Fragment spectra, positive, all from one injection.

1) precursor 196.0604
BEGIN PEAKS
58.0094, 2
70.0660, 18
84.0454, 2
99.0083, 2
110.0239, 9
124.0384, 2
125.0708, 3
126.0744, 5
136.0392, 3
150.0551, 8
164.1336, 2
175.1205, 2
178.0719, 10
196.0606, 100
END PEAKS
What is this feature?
Composition C9H10NO4+; not identified further. Possibly formed in the source. Retention time: 129 s.

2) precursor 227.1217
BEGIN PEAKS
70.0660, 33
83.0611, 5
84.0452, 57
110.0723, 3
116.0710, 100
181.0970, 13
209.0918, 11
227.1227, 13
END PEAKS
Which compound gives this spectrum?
C10H16N3O3+; most likely C10H15N3O3 as [M+H]+. No structure assigned. Class: Carboxylic acids and derivatives. The selected precursor is its M+1 isotope peak. Retention time: 130 s.

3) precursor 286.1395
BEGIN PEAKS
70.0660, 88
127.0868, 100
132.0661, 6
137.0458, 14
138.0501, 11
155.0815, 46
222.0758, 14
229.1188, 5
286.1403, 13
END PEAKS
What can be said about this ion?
Likely Glycyl-prolyl-hydroxyproline, NCC(=O)N1CCCC1C(=O)N1CC(O)CC1C(=O)O or a close isomer (C12H19N3O5, [M+H]+). Class: Carboxylic acids and derivatives. Retention time: 133 s.
Candidates for C12H19N3O5 [M+H]+, with the chance of each: Glycyl-prolyl-hydroxyproline, NCC(=O)N1CCCC1C(=O)N1CC(O)CC1C(=O)O, p=0.77; Gly-Pro-Hyp, NCC(=O)N1CCCC1C(=O)N1CCC(O)C1C(=O)O, p=0.03; not listed, p=0.20
Peak assignments: 70.0660 C4H8N+; 127.0868 C6H11N2O+ (loss of C6H9NO4); 132.0661 C5H10NO3+ (loss of C7H10N2O2); 137.0458 C4H9O5+ (loss of C8H11N3); 155.0815 C7H11N2O2+ (loss of C5H9NO3); 229.1188 C10H17N2O4+ (loss of C2H3NO); 286.1403 C12H20N3O5+ (precursor)

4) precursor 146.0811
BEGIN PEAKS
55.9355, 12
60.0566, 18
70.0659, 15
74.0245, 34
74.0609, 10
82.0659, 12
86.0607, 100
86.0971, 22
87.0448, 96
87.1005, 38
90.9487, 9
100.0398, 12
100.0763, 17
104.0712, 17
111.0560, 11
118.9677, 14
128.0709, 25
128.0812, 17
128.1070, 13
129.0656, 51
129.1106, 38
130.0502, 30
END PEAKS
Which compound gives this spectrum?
C6H12NO3+; most likely C6H11NO3 as [M+H]+. No structure assigned. Retention time: 135 s.
Candidates for C6H11NO3 [M+H]+, with the chance of each: 4-acetamidobutanoate, CC(=O)NCCCC(=O)O, p=0.07; 6-amino-5-oxohexanoic acid, NCC(=O)CCCC(=O)O, p=0.06; 4-(2-oxoethylamino)butanoic acid, O=CCNCCCC(=O)O, p=0.03; Methyl aminolevulinate, COC(=O)CCC(=O)CN, p=0.03; not listed, p=0.81
Peak assignments: 70.0659 C4H8N+ (loss of C2H4O3); 74.0245 C2H4NO2+ (loss of C4H8O); 74.0609 C3H8NO+ (loss of C3H4O2); 82.0659 C5H8N+ (loss of CH2O2 + H2O); 86.0607 C4H8NO+ (loss of C2H4O2); 87.0448 C4H7O2+ (loss of C2H5NO); 100.0398 C4H6NO2+ (loss of C2H6O); 100.0763 C5H10NO+ (loss of CH2O2); 104.0712 C4H10NO2+ (loss of C2H2O); 128.0709 C6H10NO2+ (loss of H2O); 130.0502 C5H8NO3+ (loss of CH4)

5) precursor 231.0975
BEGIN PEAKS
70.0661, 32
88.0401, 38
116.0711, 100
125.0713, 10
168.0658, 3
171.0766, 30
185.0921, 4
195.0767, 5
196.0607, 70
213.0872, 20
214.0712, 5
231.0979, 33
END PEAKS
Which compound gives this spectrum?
Likely Aspartyl-proline, NC(CC(=O)O)C(=O)N1CCCC1C(=O)O or a close isomer (C9H14N2O5, [M+H]+). Class: Carboxylic acids and derivatives. Retention time: 135 s.
Candidates for C9H14N2O5 [M+H]+, with the chance of each: Aspartyl-proline, NC(CC(=O)O)C(=O)N1CCCC1C(=O)O, p=0.71; not listed, p=0.29
Peak assignments: 70.0661 C4H8N+ (loss of C5H7NO5); 88.0401 C3H6NO2+ (loss of C6H9NO3); 116.0711 C5H10NO2+ (loss of C4H5NO3); 125.0713 C6H9N2O+ (loss of C3H6O4); 171.0766 C7H11N2O3+ (loss of C2H4O2); 185.0921 C8H13N2O3+ (loss of CH2O2); 195.0767 C9H11N2O3+ (loss of 2 H2O); 196.0607 C9H10NO4+ (loss of H2O + NH3); 213.0872 C9H13N2O4+ (loss of H2O); 214.0712 C9H12NO5+ (loss of NH3); 231.0979 C9H15N2O5+ (precursor)

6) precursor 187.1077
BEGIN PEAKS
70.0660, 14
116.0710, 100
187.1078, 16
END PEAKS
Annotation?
Likely Alanyl-proline, CC(N)C(=O)N1CCCC1C(=O)O or a close isomer (C8H14N2O3, [M+H]+). Class: Carboxylic acids and derivatives. Retention time: 136 s.
Candidates for C8H14N2O3 [M+H]+, with the chance of each: Alanyl-proline, CC(N)C(=O)N1CCCC1C(=O)O, p=0.74; not listed, p=0.26
Peak assignments: 70.0660 C4H8N+ (loss of C4H7NO3); 116.0710 C5H10NO2+ (loss of C3H5NO); 187.1078 C8H15N2O3+ (precursor)

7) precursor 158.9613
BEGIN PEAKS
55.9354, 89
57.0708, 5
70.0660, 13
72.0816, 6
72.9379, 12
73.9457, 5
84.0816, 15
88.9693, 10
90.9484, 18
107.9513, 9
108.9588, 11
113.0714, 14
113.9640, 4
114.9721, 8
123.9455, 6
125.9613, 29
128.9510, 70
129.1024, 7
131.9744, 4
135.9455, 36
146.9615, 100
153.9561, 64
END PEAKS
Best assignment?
Likely inorganic or metal-containing ion. Retention time: 137 s.

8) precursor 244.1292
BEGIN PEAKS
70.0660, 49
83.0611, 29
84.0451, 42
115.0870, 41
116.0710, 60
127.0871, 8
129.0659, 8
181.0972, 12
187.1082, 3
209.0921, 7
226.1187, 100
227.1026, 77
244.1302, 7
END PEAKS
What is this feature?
[M+H]+ of C10H17N3O4; a weak lead is glutaminylproline, NC(=O)CCC(N)C(=O)N1CCCC1C(=O)O or something close to it. Class: Carboxylic acids and derivatives. Retention time: 139 s.
Candidates for C10H17N3O4 [M+H]+, with the chance of each: glutaminylproline, NC(=O)CCC(N)C(=O)N1CCCC1C(=O)O, p=0.60; not listed, p=0.40
Peak assignments: 70.0660 C4H8N+ (loss of C6H10N2O4); 83.0611 C4H7N2+ (loss of C6H11NO4); 84.0451 C4H6NO+ (loss of C6H12N2O3); 115.0870 C5H11N2O+ (loss of C5H7NO3); 116.0710 C5H10NO2+ (loss of C5H8N2O2); 127.0871 C6H11N2O+ (loss of C4H7NO3); 129.0659 C5H9N2O2+ (loss of C5H9NO2); 181.0972 C9H13N2O2+ (loss of CH5NO2); 209.0921 C10H13N2O3+ (loss of H2O + NH3); 226.1187 C10H16N3O3+ (loss of H2O); 227.1026 C10H15N2O4+ (loss of NH3); 244.1302 C10H18N3O4+ (precursor)

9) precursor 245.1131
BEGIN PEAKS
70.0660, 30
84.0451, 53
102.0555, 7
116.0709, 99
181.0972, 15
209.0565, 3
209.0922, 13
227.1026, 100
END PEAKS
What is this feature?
[M+H]+ of C10H16N2O5; a weak lead is Glu-Pro, NC(CCC(=O)O)C(=O)N1CCCC1C(=O)O or something close to it. Class: Carboxylic acids and derivatives. Retention time: 142 s.
Candidates for C10H16N2O5 [M+H]+, with the chance of each: Glu-Pro, NC(CCC(=O)O)C(=O)N1CCCC1C(=O)O, p=0.69; not listed, p=0.31
Peak assignments: 70.0660 C4H8N+ (loss of C6H9NO5); 84.0451 C4H6NO+ (loss of C6H11NO4); 102.0555 C4H8NO2+ (loss of C6H9NO3); 116.0709 C5H10NO2+ (loss of C5H7NO3); 181.0972 C9H13N2O2+ (loss of CH2O2 + H2O); 209.0922 C10H13N2O3+ (loss of 2 H2O); 227.1026 C10H15N2O4+ (loss of H2O)

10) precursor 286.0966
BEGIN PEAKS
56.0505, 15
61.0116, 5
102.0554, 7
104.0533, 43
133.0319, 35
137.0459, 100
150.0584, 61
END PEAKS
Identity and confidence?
Candidate ion formulas, none certain: C10H16N5O3S+ (85% of fragment height). The first would be C10H15N5O3S as [M+H]+. Assuming C10H16N5O3S+: fragment formulas: 150.0584 C5H12NO2S+, 137.0459 C5H5N4O+, 133.0319 C5H9O2S+, 104.0533 C4H10NS+, 102.0554 C4H8NO2+, 61.0116 C2H5S+, 56.0505 C3H6N+. Retention time: 145 s.

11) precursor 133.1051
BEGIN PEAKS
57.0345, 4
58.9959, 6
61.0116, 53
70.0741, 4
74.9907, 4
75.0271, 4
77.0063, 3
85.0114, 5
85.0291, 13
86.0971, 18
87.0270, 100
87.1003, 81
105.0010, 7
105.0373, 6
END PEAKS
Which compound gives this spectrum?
Tentative composition C6H14NO2+. The selected precursor is its M+1 isotope peak. Retention time: 146 s.

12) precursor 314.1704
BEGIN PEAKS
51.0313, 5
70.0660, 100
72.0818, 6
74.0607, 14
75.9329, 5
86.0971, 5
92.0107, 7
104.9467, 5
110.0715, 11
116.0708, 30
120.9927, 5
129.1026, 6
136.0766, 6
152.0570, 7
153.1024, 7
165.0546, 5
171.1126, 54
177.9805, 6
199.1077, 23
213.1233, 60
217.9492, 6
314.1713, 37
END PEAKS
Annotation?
Likely Thr-Pro-Pro, CC(O)C(N)C(=O)N1CCCC1C(=O)N1CCCC1C(=O)O or a close isomer (C14H23N3O5, [M+H]+). Class: Polypeptides. Retention time: 146 s.
Candidates for C14H23N3O5 [M+H]+, with the chance of each: Thr-Pro-Pro, CC(O)C(N)C(=O)N1CCCC1C(=O)N1CCCC1C(=O)O, p=0.75; not listed, p=0.25
Peak assignments: 70.0660 C4H8N+; 72.0818 C4H10N+; 74.0607 C3H8NO+; 86.0971 C5H12N+; 110.0715 C5H8N3+; 116.0708 C5H10NO2+ (loss of C9H14N2O3); 129.1026 C6H13N2O+ (loss of C8H11NO4); 136.0766 C8H10NO+ (loss of C6H14N2O4); 153.1024 C8H13N2O+ (loss of C6H11NO4); 165.0546 C9H9O3+ (loss of C5H15N3O2); 171.1126 C8H15N2O2+ (loss of C6H9NO3); 199.1077 C9H15N2O3+ (loss of C5H9NO2); 213.1233 C10H17N2O3+ (loss of C4H7NO2); 314.1713 C14H24N3O5+ (precursor)

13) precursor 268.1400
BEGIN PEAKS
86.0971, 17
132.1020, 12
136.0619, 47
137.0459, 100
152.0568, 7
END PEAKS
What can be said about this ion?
C11H18N5O3+; most likely C11H17N5O3 as [M+H]+. No structure assigned. Class: Carboxylic acids and derivatives. Retention time: 148 s.
Peak assignments: 86.0971 C5H12N+ (loss of C6H6N4O3); 132.1020 C6H14NO2+ (loss of C5H4N4O); 136.0619 C5H6N5+ (loss of C6H12O3); 137.0459 C5H5N4O+ (loss of C6H13NO2); 152.0568 C5H6N5O+ (loss of C6H12O2)

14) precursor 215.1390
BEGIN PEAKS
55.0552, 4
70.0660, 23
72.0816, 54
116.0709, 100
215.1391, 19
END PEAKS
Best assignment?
Likely Valylproline, CC(C)C(N)C(=O)N1CCCC1C(=O)O or a close isomer (C10H18N2O3, [M+H]+). Class: Carboxylic acids and derivatives. Retention time: 149 s.
Candidates for C10H18N2O3 [M+H]+, with the chance of each: Valylproline, CC(C)C(N)C(=O)N1CCCC1C(=O)O, p=0.77; not listed, p=0.23
Peak assignments: 70.0660 C4H8N+ (loss of C6H11NO3); 72.0816 C4H10N+ (loss of C6H9NO3); 116.0709 C5H10NO2+ (loss of C5H9NO); 215.1391 C10H19N2O3+ (precursor)

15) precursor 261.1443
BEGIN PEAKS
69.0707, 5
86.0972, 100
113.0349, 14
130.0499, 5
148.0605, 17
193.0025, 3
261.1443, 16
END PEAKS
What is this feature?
Likely Leu-Glu, CC(C)CC(N)C(=O)NC(CCC(=O)O)C(=O)O or a close isomer (C11H20N2O5, [M+H]+). Class: Carboxylic acids and derivatives. Retention time: 150 s.
Candidates for C11H20N2O5 [M+H]+, with the chance of each: Leu-Glu, CC(C)CC(N)C(=O)NC(CCC(=O)O)C(=O)O, p=0.87; not listed, p=0.13
Peak assignments: 69.0707 C5H9+ (loss of C6H12N2O5); 86.0972 C5H12N+ (loss of C6H9NO5); 113.0349 C4H5N2O2+ (loss of C7H16O3); 130.0499 C5H8NO3+ (loss of C6H13NO2); 148.0605 C5H10NO4+ (loss of C6H11NO); 261.1443 C11H21N2O5+ (precursor)

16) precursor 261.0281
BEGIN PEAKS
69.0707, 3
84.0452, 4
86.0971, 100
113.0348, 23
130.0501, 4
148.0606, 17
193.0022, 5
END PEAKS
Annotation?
Low-mass fragments fit 113.0348 C4H5N2O2+. Retention time: 150 s.

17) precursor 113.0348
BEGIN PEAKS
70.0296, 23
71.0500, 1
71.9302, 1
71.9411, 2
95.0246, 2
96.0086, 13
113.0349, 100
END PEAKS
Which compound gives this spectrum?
[M+H]+ of C4H4N2O2, probably Uracil, O=c1cc[nH]c(=O)[nH]1. Class: Diazines. Retention time: 151 s.
Candidates for C4H4N2O2 [M+H]+, with the chance of each: Uracil, O=c1cc[nH]c(=O)[nH]1, p=0.79; not listed, p=0.21
Peak assignments: 70.0296 C3H4NO+ (loss of HNCO); 95.0246 C4H3N2O+ (loss of H2O); 96.0086 C4H2NO2+ (loss of NH3); 113.0349 C4H5N2O2+ (precursor)

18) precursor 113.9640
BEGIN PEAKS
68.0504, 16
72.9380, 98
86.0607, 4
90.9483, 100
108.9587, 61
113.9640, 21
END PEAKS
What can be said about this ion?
Reads as iron adduct ion (FeC2H4NO+). Retention time: 152 s.

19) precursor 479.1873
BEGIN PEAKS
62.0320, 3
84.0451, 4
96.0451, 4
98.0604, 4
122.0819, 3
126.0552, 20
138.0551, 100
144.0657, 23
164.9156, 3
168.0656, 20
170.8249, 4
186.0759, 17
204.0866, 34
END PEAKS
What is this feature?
Likely (NAG)(NAM)-None, CC(=O)NC1C(OC2C(CO)OC(O)C(NC(C)=O)C2OC(C)C(=O)O)OC(CO)C(O)C1O or a close isomer (C19H32N2O13, [M+H-H2O]+). Retention time: 152 s.
Candidates, with the chance of each: (NAG)(NAM)-None, CC(=O)NC1C(OC2C(CO)OC(O)C(NC(C)=O)C2OC(C)C(=O)O)OC(CO)C(O)C1O as [M+H-H2O]+, p=0.48; (NAG)(anNAM)-None, CC(=O)NC1C(OC2C3COC(O3)C(NC(C)=O)C2OC(C)C(=O)O)OC(CO)C(O)C1O as [M+H]+, p=0.07; beta-MurNAc-(1->4)-GlcpNAc, CC(=O)NC1C(O)OC(CO)C(OC2OC(CO)C(O)C(OC(C)C(=O)O)C2NC(C)=O)C1O as [M+H-H2O]+, p=0.07; CC(=O)NC1C(OC(=O)C(C)OC2C(O)C(CO)OC(O)C2NC(C)=O)OC(CO)C(O)C1O as [M+H-H2O]+, p=0.03; not listed, p=0.35
Peak assignments: 84.0451 C4H6NO+; 96.0451 C5H6NO+; 126.0552 C6H8NO2+; 138.0551 C7H8NO2+; 144.0657 C6H10NO3+; 168.0656 C8H10NO3+; 186.0759 C8H12NO4+; 204.0866 C8H14NO5+

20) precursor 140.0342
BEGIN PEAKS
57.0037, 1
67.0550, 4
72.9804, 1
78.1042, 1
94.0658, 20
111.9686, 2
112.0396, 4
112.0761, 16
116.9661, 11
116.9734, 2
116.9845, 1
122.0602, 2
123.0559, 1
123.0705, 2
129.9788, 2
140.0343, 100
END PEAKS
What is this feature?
Tentative composition C6H6NO3+. The call may need more than this one scan. Retention time: 153 s.

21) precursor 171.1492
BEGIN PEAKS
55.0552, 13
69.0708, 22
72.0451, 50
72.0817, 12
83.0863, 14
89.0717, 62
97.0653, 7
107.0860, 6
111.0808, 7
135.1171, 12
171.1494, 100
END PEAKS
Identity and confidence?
[M+H]+ of C9H18N2O; best candidate, uncertain: 3-Cyclohexyl-1,1-dimethylurea, CN(C)C(=O)NC1CCCCC1. Retention time: 153 s.
Candidates for C9H18N2O [M+H]+, with the chance of each: 3-Cyclohexyl-1,1-dimethylurea, CN(C)C(=O)NC1CCCCC1, p=0.60; not listed, p=0.40
Peak assignments: 55.0552 C4H7+ (loss of C5H12N2O); 69.0708 C5H9+ (loss of C4H10N2O); 72.0451 C3H6NO+ (loss of C6H13N); 72.0817 C4H10N+ (loss of C5H9NO); 83.0863 C6H11+ (loss of C3H8N2O); 89.0717 C3H9N2O+ (loss of C6H10); 97.0653 C6H9O+ (loss of C3H10N2); 107.0860 C8H11+ (loss of CH8N2O); 111.0808 C7H11O+ (loss of C2H8N2); 171.1494 C9H19N2O+ (precursor)

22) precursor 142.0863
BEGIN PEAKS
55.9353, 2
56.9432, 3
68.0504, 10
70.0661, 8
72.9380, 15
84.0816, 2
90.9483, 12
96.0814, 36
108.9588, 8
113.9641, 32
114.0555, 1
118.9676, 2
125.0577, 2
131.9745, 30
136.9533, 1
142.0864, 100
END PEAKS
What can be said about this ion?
Tentative composition C7H12NO2+. Retention time: 155 s.

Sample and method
Instrument: Q Exactive
Run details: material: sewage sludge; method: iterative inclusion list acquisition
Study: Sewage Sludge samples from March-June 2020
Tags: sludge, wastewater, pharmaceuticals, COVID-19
